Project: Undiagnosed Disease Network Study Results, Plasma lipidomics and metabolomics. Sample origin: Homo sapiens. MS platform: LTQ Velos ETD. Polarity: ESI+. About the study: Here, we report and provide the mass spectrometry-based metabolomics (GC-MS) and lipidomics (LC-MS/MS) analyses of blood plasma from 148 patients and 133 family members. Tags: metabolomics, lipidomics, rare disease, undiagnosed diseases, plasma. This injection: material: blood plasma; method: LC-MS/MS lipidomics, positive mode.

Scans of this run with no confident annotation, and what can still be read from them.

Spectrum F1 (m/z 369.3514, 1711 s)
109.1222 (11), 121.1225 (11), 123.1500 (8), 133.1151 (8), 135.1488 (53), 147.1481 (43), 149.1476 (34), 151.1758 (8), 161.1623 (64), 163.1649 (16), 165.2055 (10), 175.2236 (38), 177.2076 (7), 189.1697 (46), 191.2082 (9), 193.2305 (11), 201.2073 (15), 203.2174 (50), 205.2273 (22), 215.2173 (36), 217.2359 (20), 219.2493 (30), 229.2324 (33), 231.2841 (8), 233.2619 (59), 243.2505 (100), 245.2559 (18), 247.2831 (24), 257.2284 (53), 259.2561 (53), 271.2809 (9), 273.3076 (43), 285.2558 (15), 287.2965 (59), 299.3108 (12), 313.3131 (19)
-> The ion is C27H45+. A better scan would help confirm this. Much of the strong signal is not assigned to this ion.

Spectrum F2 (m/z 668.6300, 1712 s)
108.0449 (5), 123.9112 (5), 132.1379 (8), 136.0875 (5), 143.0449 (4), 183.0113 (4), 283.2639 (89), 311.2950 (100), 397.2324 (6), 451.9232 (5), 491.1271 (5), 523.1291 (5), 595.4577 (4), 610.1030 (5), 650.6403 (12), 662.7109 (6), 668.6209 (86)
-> Small ions: 132.1379 C7H18NO+. Tentative formulas, best first: C45H82NO2+ 0.33; C40H82N3O4+ 0.10. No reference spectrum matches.

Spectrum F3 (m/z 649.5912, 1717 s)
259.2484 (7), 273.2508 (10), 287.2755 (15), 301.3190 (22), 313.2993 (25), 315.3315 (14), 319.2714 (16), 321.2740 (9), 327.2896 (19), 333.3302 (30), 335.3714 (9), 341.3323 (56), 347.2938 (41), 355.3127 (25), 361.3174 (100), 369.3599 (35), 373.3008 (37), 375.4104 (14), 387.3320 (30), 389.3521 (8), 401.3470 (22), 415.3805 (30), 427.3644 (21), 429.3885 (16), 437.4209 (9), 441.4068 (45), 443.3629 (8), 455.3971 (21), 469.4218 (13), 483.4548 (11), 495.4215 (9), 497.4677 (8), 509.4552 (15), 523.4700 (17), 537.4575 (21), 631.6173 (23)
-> Ion formula probably C45H77O2+. A better scan would help confirm this. Much of the strong signal is not assigned to this ion.

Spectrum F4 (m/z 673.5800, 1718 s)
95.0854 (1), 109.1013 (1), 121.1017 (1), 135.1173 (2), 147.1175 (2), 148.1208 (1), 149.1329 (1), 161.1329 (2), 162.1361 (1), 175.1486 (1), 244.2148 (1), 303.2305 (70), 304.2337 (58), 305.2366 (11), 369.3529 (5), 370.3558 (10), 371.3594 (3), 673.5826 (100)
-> A weak lead: CE 18:2, C45H76O2, [M+Na]+. What was isolated is the M+2 isotope of that ion.

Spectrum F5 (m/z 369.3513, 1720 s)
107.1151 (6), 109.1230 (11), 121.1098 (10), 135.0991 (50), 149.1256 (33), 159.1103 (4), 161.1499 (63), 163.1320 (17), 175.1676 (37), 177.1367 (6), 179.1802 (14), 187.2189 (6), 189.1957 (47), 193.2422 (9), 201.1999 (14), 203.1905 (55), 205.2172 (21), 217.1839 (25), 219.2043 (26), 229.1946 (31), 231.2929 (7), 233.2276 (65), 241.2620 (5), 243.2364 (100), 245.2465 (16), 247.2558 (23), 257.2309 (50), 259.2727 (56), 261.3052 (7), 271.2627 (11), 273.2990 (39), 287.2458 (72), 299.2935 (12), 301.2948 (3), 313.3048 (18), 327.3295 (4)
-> The ion is C27H45+. A better scan would help confirm this. Much of the strong signal is not assigned to this ion.

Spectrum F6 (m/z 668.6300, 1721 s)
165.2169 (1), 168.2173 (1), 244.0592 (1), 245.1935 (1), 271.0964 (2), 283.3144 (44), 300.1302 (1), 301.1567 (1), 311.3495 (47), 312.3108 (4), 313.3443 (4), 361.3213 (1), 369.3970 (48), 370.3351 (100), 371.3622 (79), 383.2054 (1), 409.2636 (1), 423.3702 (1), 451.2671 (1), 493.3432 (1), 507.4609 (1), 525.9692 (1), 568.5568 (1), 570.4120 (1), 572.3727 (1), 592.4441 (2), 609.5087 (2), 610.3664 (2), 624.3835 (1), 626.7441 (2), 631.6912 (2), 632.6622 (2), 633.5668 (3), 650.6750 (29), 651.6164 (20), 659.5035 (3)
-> Ion formula probably C45H82NO2+. A better scan would help confirm this. Much of the strong signal is not assigned to this ion.

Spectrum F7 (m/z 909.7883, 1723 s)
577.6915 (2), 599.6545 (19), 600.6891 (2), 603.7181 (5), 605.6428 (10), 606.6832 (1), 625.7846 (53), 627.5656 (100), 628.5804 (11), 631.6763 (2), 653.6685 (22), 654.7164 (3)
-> Likely formula C57H106O6 ([M+Na]+, ion C57H106NaO6+). A better scan would help confirm this.
Peaks:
  m/z 627.5656 C40H76NaO3+

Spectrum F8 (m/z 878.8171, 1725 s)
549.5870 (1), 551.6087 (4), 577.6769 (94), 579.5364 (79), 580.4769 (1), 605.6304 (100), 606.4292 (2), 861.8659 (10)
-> Ion formula probably C55H108NO6+.

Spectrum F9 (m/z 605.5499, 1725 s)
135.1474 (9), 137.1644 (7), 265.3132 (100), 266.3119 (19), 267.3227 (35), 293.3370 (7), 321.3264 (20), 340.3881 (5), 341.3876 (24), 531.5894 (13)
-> The ion is C39H73O4+. A better scan would help confirm this.

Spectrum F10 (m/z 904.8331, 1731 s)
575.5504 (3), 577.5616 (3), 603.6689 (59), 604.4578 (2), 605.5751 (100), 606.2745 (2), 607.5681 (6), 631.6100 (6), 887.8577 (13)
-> Ion formula probably C57H110NO6+. A better scan would help confirm this.
Peaks:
  m/z 607.5681 C39H75O4+

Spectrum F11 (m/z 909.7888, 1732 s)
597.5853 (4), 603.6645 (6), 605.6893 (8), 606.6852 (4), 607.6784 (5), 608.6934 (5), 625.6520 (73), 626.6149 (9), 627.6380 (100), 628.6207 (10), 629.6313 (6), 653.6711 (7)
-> The ion is C57H106NaO6+. A better scan would help confirm this.

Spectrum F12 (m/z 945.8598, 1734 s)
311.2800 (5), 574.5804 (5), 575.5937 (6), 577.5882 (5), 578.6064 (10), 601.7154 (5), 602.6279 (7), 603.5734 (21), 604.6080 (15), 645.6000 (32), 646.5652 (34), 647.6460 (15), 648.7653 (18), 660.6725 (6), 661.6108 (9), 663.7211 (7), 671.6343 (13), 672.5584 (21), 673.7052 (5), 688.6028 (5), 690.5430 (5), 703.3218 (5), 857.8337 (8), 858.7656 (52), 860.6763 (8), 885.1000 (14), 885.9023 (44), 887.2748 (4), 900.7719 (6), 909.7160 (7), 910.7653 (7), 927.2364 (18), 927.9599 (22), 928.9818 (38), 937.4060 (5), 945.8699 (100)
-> Ion formula probably C59H113N2O6+. This ion alone may not settle the call.

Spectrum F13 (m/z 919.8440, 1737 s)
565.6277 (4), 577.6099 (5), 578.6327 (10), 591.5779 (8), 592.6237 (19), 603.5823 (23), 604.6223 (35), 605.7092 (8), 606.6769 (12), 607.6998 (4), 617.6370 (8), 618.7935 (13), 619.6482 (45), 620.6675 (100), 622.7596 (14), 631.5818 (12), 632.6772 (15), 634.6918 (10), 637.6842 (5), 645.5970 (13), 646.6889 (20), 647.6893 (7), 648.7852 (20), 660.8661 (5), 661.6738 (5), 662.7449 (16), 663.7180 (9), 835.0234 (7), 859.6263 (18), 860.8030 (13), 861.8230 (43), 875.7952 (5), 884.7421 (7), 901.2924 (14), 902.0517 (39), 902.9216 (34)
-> Ion formula probably C57H111N2O6+. This ion alone may not settle the call.
Peaks:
  m/z 861.8230 C56H109O5+ (CH2N2O lost)
  m/z 860.8030 C55H106NO5+ (C2H5NO lost)
  m/z 646.6889 C44H88NO+
  m/z 645.5970 C41H77N2O3+
  m/z 637.6842 C43H89O2+
  m/z 620.6675 C42H86NO+
  m/z 619.6482 C41H83N2O+
  m/z 617.6370 C41H81N2O+
  m/z 603.5823 C39H75N2O2+
  m/z 565.6277 C39H81O+

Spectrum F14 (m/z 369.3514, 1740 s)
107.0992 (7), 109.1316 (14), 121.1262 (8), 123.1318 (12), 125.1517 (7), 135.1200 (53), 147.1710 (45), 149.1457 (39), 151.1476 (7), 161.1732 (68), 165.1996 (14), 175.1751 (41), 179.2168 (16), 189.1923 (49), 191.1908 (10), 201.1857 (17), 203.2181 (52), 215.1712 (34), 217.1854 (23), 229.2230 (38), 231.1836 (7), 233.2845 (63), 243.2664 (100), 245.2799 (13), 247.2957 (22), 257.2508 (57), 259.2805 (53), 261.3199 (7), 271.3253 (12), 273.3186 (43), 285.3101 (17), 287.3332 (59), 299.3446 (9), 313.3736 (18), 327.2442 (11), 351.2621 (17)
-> Ion formula probably C27H45+. A better scan would help confirm this. Much of the strong signal is not assigned to this ion.

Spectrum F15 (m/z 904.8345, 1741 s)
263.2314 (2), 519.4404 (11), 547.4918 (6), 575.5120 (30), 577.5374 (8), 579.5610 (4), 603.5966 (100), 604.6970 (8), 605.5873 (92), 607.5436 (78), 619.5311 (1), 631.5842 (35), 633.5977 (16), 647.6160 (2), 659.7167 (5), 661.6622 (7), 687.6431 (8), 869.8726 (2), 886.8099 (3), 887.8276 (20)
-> Ion formula probably C57H110NO6+.
Peaks:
  m/z 887.8276 C57H109NO5+•
  m/z 631.5842 C38H79O6+
  m/z 605.5873 C40H77O3+
  m/z 547.4918 C32H67O6+
  m/z 519.4404 C33H59O4+

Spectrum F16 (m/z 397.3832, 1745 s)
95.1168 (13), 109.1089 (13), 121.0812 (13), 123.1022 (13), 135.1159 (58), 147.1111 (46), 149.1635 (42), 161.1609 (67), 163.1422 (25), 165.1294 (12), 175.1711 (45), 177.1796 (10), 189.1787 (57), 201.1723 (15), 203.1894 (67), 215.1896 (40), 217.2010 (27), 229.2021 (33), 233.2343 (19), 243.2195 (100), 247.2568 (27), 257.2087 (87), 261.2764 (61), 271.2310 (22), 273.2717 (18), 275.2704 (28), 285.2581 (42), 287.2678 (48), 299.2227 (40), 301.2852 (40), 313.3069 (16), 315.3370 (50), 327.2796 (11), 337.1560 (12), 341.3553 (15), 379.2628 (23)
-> Ion formula probably C29H49+. A better scan would help confirm this. Much of the strong signal is not assigned to this ion.
